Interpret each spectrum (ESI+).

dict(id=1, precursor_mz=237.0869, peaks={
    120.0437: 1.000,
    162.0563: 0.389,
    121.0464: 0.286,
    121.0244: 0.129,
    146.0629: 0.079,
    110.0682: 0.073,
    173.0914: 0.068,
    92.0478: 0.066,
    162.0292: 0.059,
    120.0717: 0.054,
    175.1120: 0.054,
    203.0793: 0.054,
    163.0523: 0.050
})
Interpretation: [M+H]+ of C11H12N2O4; best candidate, uncertain: 2-[(4-acetamidobenzoyl)amino]acetic acid, CC(=O)Nc1ccc(C(=O)NCC(=O)O)cc1. Likely class: Benzene and substituted derivatives. This scan alone may not settle the call. Estimated probability 0.68. Observed at 1.5 min.
Assigned peaks: 120.0437 C7H6NO+; 121.0244 C2H5N2O4+
Candidates for C11H12N2O4 [M+H]+, with the chance of each: 2-[(4-acetamidobenzoyl)amino]acetic acid, CC(=O)Nc1ccc(C(=O)NCC(=O)O)cc1, p=0.68; something else, p=0.32

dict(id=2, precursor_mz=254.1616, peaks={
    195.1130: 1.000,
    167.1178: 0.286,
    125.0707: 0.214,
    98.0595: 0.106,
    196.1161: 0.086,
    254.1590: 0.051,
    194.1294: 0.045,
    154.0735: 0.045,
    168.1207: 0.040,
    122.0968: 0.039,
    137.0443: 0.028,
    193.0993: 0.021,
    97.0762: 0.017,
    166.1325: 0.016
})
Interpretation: [M+H]+ of C11H19N5O2; a weak lead is Verpacamide A, NC(N)=NCCCC1NC(=O)C2CCCN2C1=O or something close to it. Likely class: Carboxylic acids and derivatives. Estimated probability 0.68. Observed at 0.5 min.
Assigned peaks: 98.0595 C5H8NO+; 125.0707 C6H9N2O+; 167.1178 C9H15N2O+; 194.1294 C10H16N3O+; 195.1130 C10H15N2O2+; 254.1590 C11H20N5O2+ (precursor)
Candidates for C11H19N5O2 [M+H]+, with the chance of each: Verpacamide A, NC(N)=NCCCC1NC(=O)C2CCCN2C1=O, p=0.68; something else, p=0.32

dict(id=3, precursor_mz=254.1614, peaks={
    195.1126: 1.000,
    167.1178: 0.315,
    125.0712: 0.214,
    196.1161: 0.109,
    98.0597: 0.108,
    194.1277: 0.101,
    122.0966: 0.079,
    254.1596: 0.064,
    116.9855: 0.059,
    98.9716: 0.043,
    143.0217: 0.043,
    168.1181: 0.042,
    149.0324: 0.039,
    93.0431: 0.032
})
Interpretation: [M+H]+ of C11H19N5O2; a weak lead is Verpacamide A, NC(N)=NCCCC1NC(=O)C2CCCN2C1=O or something close to it. Likely class: Carboxylic acids and derivatives. Estimated probability 0.64. Observed at 0.3 min.
Assigned peaks: 98.0597 C5H8NO+; 122.0966 C8H12N+; 125.0712 C6H9N2O+; 167.1178 C9H15N2O+; 194.1277 C10H16N3O+; 195.1126 C10H15N2O2+; 254.1596 C11H20N5O2+ (precursor)
Candidates for C11H19N5O2 [M+H]+, with the chance of each: Verpacamide A, NC(N)=NCCCC1NC(=O)C2CCCN2C1=O, p=0.64; something else, p=0.36

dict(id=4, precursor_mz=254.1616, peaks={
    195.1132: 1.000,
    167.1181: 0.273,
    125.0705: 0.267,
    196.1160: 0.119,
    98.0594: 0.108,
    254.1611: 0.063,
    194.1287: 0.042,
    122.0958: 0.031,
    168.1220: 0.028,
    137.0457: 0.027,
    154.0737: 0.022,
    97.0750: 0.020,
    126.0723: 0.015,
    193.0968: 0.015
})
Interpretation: [M+H]+ of C11H19N5O2; a weak lead is Verpacamide A, NC(N)=NCCCC1NC(=O)C2CCCN2C1=O or something close to it. Likely class: Carboxylic acids and derivatives. Estimated probability 0.68. Observed at 0.5 min.
Assigned peaks: 98.0594 C5H8NO+; 125.0705 C6H9N2O+; 167.1181 C9H15N2O+; 194.1287 C10H16N3O+; 195.1132 C10H15N2O2+; 254.1611 C11H20N5O2+ (precursor)
Candidates for C11H19N5O2 [M+H]+, with the chance of each: Verpacamide A, NC(N)=NCCCC1NC(=O)C2CCCN2C1=O, p=0.68; something else, p=0.32

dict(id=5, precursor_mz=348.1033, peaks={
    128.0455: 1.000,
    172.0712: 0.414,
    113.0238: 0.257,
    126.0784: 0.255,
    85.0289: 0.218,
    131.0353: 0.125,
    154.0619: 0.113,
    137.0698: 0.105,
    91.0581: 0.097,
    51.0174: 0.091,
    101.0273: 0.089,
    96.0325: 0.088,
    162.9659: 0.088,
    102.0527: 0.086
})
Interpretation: C12H18N3O9+; most likely C12H17N3O9 as [M+H]+. No structure assigned. Estimated probability 0.78. Observed at 0.6 min.
Assigned peaks: 85.0289 C4H5O2+; 113.0238 C5H5O3+; 128.0455 C4H6N3O2+; 137.0698 C7H9N2O+; 154.0619 C8H10O3+•; 172.0712 C6H10N3O3+
Candidates for C12H17N3O9 [M+H]+, with the chance of each: Cc1ncc([N+](=O)[O-])n1CCOC1OC(C(=O)O)C(O)C(O)C1O, p=0.40; Cc1nc([N+](=O)[O-])cn1CCOC1OC(C(=O)O)C(O)C(O)C1O (in silico), p=0.06; something else, p=0.54

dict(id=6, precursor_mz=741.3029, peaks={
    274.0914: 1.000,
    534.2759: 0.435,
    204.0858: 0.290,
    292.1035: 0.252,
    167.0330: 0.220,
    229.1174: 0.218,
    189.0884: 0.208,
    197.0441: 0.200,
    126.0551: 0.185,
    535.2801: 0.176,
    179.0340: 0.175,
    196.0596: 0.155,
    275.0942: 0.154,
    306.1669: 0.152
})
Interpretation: Small ions: 126.0551 C6H8NO2+. Observed at 1.6 min.

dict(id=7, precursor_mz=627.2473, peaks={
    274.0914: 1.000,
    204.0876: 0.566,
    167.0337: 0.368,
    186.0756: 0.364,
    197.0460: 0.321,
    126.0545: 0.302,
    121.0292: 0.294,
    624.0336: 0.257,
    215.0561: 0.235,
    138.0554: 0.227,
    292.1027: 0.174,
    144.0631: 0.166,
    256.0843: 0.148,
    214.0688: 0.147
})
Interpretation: Small ions: 138.0554 C7H8NO2+. Observed at 0.8 min.

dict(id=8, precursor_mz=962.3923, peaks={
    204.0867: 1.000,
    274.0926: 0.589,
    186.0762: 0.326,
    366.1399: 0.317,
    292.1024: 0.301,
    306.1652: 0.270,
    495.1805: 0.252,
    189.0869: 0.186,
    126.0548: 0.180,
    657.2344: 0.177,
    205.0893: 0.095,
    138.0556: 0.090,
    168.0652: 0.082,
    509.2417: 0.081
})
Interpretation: Small ions: 138.0556 C7H8NO2+. Observed at 0.6 min.

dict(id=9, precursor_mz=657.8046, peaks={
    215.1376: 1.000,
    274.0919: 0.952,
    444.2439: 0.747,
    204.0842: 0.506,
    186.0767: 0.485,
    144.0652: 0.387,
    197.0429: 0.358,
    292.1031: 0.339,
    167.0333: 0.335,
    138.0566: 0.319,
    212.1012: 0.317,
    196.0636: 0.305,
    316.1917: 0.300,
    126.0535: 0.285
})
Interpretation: Small ions: 144.0652 C6H10NO3+. Observed at 1.7 min.

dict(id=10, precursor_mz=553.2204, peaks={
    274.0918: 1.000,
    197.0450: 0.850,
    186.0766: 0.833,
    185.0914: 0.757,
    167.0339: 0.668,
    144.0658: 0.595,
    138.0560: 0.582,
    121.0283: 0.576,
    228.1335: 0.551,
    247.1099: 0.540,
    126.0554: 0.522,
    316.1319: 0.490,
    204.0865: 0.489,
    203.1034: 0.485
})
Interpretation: Small ions: 144.0658 C6H10NO3+, 126.0554 C6H8NO2+. Observed at 1.6 min.

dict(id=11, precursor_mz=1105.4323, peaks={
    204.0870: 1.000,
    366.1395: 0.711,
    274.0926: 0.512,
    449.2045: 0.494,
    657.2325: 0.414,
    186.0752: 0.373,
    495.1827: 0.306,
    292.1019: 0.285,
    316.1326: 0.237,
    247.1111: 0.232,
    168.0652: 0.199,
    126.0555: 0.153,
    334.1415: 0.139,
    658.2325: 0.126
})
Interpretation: Small ions: 126.0555 C6H8NO2+. Observed at 1.7 min.

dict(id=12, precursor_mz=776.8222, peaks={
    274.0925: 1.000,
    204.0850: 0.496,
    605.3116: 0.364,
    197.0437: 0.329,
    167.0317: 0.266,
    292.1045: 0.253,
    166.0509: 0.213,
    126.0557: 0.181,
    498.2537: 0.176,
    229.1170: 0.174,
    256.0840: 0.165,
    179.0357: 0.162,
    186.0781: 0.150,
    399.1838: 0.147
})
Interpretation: Small ions: 126.0557 C6H8NO2+. Observed at 0.9 min.

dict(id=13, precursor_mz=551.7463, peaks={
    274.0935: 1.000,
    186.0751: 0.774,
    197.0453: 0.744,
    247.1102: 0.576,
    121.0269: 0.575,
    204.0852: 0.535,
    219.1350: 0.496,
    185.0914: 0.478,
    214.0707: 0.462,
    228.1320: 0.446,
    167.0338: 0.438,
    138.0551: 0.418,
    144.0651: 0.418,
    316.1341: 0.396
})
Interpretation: Small ions: 144.0651 C6H10NO3+, 138.0551 C7H8NO2+. Observed at 1.6 min.

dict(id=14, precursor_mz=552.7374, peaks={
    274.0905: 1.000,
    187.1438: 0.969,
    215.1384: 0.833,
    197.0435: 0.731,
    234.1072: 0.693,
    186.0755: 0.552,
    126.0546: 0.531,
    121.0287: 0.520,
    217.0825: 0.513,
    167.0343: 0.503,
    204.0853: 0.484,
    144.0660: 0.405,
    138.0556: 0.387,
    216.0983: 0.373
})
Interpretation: Small ions: 144.0660 C6H10NO3+, 138.0556 C7H8NO2+. Observed at 0.9 min.

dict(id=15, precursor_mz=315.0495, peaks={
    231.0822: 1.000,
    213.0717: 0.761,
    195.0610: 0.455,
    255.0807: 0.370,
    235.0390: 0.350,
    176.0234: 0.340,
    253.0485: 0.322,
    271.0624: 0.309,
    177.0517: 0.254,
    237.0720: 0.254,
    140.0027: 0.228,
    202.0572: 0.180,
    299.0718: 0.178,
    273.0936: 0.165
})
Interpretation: Composition C16H11O7+; not identified further. This scan alone may not settle the call. Some main peaks are unassigned, so the spectrum may be mixed. Observed at 0.4 min.

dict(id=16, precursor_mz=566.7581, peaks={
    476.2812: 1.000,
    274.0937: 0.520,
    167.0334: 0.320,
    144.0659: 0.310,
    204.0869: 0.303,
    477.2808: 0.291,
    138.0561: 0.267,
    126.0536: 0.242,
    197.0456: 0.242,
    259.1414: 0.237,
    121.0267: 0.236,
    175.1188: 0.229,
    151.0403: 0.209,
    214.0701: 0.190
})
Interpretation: Small ions: 144.0659 C6H10NO3+. Observed at 0.7 min.

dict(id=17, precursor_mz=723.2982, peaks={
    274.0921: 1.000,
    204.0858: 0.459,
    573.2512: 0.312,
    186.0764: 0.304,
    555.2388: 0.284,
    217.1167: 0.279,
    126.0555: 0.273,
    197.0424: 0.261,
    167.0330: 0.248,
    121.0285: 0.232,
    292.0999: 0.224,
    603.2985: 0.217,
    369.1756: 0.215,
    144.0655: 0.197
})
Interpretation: Small ions: 144.0655 C6H10NO3+, 126.0555 C6H8NO2+. Observed at 0.7 min.

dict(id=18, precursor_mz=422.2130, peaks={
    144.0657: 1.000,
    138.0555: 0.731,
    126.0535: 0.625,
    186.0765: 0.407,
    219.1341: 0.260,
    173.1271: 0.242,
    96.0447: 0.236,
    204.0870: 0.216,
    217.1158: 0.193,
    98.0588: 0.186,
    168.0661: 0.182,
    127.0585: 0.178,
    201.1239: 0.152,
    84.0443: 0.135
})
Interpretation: C17H32N3O9+; most likely C17H31N3O9 as [M+H]+. No structure assigned. Estimated probability 0.87. Observed at 0.4 min.
Assigned peaks: 84.0443 C4H6NO+; 96.0447 C5H6NO+; 138.0555 C7H8NO2+; 144.0657 C6H10NO3+; 168.0661 C8H10NO3+; 186.0765 C8H12NO4+; 201.1239 C9H17N2O3+; 204.0870 C8H14NO5+; 219.1341 C9H19N2O4+
Candidates for C17H31N3O9 [M+H]+, with the chance of each: CC(=O)NC1C(OC(C)C(N)C(=O)NC(C(=O)O)C(C)C)OC(CO)C(O)C1O (in silico), p=0.17; something else, p=0.83

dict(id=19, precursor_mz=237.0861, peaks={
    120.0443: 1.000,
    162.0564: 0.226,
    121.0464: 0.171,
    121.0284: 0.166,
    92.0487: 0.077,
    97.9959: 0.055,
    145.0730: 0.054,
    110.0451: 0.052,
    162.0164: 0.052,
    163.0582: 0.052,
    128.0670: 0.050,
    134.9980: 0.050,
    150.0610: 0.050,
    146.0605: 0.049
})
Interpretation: Likely 2-[(4-acetamidobenzoyl)amino]acetic acid, CC(=O)Nc1ccc(C(=O)NCC(=O)O)cc1 (C11H12N2O4, [M+H]+). Likely class: Benzene and substituted derivatives. Estimated probability 0.73. Observed at 1.5 min.
Assigned peaks: 92.0487 C6H6N+; 110.0451 C2H8NO4+; 120.0443 C7H6NO+; 121.0284 C7H5O2+; 146.0605 C9H8NO+
Candidates for C11H12N2O4 [M+H]+, with the chance of each: 2-[(4-acetamidobenzoyl)amino]acetic acid, CC(=O)Nc1ccc(C(=O)NCC(=O)O)cc1, p=0.73; something else, p=0.27

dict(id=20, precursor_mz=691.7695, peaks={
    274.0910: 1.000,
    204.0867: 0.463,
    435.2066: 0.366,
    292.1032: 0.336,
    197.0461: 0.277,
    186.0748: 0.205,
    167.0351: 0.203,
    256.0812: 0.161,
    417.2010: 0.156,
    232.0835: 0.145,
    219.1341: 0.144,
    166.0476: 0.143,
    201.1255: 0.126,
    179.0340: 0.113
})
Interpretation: No annotation. Observed at 1.0 min.

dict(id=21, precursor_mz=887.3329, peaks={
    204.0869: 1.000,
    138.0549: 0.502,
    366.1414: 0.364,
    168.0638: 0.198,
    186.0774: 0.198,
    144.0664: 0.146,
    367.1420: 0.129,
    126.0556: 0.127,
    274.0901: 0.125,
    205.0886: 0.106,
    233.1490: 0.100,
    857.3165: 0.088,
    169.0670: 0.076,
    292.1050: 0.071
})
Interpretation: Small ions: 138.0549 C7H8NO2+, 126.0556 C6H8NO2+. Observed at 1.0 min.

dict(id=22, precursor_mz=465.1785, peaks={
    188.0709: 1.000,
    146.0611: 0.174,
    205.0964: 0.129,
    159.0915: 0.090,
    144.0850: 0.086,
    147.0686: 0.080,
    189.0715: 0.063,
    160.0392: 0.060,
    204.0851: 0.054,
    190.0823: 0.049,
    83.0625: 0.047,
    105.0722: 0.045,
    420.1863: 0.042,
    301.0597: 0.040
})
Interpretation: Tentative composition C21H29N4O6S+. Estimated probability 0.61. Observed at 1.3 min.
Assigned peaks: 105.0722 C5H13S+; 159.0915 C10H11N2+; 160.0392 C9H6NO2+; 188.0709 C11H10NO2+; 190.0823 C6H12N3O4+; 205.0964 C11H13N2O2+; 301.0597 C10H13N4O5S+
Candidates for C21H28N4O6S [M+H]+, with the chance of each: CSCCC(NC(=O)C(N)CCC(=O)O)C(=O)NC(Cc1c[nH]c2ccccc12)C(=O)O, p=0.15; CSCCC(N)C(=O)NC(CCC(=O)O)C(=O)NC(Cc1c[nH]c2ccccc12)C(=O)O, p=0.10; something else, p=0.75

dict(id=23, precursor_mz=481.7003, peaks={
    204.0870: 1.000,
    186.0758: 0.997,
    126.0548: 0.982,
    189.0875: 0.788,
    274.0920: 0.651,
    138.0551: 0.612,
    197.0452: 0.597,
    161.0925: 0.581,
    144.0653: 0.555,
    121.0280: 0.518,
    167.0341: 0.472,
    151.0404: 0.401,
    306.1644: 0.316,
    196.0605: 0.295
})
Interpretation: Small ions: 144.0653 C6H10NO3+, 138.0551 C7H8NO2+. Observed at 0.6 min.

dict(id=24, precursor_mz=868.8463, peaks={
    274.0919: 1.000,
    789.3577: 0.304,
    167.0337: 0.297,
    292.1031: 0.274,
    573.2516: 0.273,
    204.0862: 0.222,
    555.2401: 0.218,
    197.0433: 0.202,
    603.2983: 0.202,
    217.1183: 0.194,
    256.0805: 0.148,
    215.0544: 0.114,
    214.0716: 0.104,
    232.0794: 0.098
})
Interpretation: Unassigned. Observed at 0.9 min.

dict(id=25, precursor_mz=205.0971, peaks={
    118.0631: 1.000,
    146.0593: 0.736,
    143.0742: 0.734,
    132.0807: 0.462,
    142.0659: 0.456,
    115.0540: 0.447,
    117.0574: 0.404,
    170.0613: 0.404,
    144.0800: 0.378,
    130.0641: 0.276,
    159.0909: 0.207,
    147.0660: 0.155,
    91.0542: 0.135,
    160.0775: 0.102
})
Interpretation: Likely Tryptophan, NC(Cc1c[nH]c2ccccc12)C(=O)O (C11H12N2O2, [M+H]+). Likely class: Indoles and derivatives. Estimated probability 0.70. Observed at 1.0 min.
Assigned peaks: 91.0542 C7H7+; 115.0540 C9H7+; 117.0574 C8H7N+•; 130.0641 C9H8N+ indolylmethyl (quinolinium); 132.0807 C9H10N+ (piece *Cc1c[nH]c2ccccc12); 144.0800 C10H10N+; 146.0593 C9H8NO+; 159.0909 C10H11N2+ tryptophan immonium
Candidates for C11H12N2O2 [M+H]+, with the chance of each: Tryptophan, NC(Cc1c[nH]c2ccccc12)C(=O)O, p=0.70; something else, p=0.30

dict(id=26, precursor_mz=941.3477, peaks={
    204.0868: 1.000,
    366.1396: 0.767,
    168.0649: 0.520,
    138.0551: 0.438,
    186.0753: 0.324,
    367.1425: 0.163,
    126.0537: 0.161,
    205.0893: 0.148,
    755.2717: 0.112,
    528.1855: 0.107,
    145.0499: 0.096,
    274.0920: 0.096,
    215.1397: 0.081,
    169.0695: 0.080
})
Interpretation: Small ions: 138.0551 C7H8NO2+. Observed at 1.0 min.

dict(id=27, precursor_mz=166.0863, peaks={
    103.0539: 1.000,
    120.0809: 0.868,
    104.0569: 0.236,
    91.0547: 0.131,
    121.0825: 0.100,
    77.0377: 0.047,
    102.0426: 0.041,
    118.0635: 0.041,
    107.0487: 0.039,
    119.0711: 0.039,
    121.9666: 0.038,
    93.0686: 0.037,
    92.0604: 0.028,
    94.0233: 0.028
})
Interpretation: C9H12NO2+; most likely C9H11NO2 as [M+H]+. No structure assigned. This scan alone may not settle the call. Estimated probability 0.85. Observed at 0.6 min.
Assigned peaks: 77.0377 C6H5+; 91.0547 C7H7+; 103.0539 C8H7+; 120.0809 C8H10N+
Candidates for C9H11NO2 [M+H]+, with the chance of each: Phenylalanine, NC(Cc1ccccc1)C(=O)O, p=0.30; something else, p=0.70

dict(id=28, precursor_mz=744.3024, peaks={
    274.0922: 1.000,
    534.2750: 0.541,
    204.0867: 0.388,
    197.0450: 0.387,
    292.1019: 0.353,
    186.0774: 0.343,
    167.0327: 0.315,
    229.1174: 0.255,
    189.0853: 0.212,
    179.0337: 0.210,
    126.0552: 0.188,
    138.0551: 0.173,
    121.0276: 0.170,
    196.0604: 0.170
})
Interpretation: Small ions: 138.0551 C7H8NO2+, 126.0552 C6H8NO2+. Observed at 1.6 min.

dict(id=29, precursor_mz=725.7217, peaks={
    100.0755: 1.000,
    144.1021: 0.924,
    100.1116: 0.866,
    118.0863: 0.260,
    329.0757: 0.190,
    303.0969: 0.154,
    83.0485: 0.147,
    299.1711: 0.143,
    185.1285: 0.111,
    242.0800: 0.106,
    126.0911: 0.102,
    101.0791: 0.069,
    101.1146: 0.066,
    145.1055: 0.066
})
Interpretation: Small ions: 144.1021 C7H14NO2+, 118.0863 C5H12NO2+, 100.1116 C6H14N+. Observed at 1.7 min.

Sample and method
Species: Mus musculus
MS platform: impact
Run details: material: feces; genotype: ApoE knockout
Study: ApoE-Knockout Mice Hypoxia Antibiotics
